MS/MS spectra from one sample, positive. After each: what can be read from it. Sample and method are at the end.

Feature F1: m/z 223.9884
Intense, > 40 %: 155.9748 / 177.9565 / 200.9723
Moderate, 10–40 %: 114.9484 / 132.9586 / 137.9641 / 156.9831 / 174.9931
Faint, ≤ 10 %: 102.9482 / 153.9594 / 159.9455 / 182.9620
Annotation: Likely inorganic or metal-containing ion. Retention 705 s.

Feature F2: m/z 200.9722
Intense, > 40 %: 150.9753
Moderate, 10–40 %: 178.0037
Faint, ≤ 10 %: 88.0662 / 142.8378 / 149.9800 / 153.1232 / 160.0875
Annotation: Likely inorganic or metal-containing ion. Retention 705 s.

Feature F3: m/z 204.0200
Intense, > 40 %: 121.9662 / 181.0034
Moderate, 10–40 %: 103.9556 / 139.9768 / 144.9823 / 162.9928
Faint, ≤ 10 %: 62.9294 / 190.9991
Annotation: Likely metal adduct ion. Retention 706 s.

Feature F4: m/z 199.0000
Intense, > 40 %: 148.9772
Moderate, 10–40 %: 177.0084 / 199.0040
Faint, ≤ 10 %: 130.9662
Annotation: Likely inorganic or metal-containing ion. Retention 706 s.

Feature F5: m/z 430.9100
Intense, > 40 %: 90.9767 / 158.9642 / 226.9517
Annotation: Likely inorganic or metal-containing ion. Retention 707 s.

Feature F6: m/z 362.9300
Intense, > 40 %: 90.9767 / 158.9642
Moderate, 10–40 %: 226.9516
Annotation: Probably not a sample metabolite as such: salt cluster ion, C2H9O10SNa6+. Retention 707 s.

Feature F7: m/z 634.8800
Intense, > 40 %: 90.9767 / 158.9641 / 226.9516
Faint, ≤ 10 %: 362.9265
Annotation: Likely inorganic or metal-containing ion. Retention 707 s.

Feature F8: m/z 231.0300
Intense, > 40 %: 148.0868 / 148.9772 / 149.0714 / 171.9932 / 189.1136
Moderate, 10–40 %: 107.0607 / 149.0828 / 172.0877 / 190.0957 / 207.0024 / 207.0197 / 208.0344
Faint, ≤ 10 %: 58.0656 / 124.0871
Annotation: Unassigned. Retention 707 s.

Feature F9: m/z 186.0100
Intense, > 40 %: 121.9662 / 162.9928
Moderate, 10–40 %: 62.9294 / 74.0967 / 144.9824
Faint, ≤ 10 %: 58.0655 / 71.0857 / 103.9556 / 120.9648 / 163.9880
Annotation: Likely inorganic or metal-containing ion. Retention 708 s.

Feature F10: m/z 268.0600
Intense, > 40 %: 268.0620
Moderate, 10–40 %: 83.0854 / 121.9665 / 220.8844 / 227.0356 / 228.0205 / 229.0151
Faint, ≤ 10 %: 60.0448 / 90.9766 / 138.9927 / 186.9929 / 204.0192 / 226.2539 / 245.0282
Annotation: Probably not a sample metabolite as such: iron adduct ion, FeC9H16N4O2+. This scan alone may not settle the call. Retention 708 s.

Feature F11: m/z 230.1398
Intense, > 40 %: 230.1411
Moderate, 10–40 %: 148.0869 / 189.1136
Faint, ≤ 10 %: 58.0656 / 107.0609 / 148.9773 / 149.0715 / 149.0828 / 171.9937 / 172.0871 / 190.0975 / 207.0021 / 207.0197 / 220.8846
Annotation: Best ion formula, uncertain: C12H16N5+. Retention 708 s.
Peak assignments: 58.0656 C3H8N+ | 107.0609 C6H7N2+ | 148.0869 C8H10N3+ loss of C4H6N2 | 149.0828 C7H9N4+ loss of C5H7N | 172.0871 C10H10N3+ loss of C2H6N2 | 189.1136 C10H13N4+ loss of C2H3N | 230.1411 precursor

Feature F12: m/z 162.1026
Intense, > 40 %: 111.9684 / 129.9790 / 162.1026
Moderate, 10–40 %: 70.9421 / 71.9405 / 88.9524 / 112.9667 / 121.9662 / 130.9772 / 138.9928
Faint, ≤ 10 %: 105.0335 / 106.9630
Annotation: Best ion formula, uncertain: C9H12N3+. Some main peaks are unassigned, so the spectrum may be mixed. Retention 709 s.

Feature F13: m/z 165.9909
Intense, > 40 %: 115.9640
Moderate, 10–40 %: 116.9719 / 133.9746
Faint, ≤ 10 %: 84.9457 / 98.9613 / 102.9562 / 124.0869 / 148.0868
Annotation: Likely inorganic or metal-containing ion. Retention 709 s.

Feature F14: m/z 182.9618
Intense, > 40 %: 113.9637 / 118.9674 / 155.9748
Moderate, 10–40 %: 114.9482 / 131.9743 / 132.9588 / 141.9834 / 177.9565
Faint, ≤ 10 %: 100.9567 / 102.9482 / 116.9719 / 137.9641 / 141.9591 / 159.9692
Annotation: Likely inorganic or metal-containing ion. Retention 709 s.

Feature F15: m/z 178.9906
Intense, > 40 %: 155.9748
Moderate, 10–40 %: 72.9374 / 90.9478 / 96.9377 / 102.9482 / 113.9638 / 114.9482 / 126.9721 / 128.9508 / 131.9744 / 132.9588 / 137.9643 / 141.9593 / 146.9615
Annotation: Likely inorganic or metal-containing ion. Retention 709 s.

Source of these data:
Acquired on: Q Exactive
Run details: run type: blank; method: reverse phase C18, positive ESI, Q Exactive
Title: ABX 3D Mouse Plates 1-16
Tags: 3DMouse
Repository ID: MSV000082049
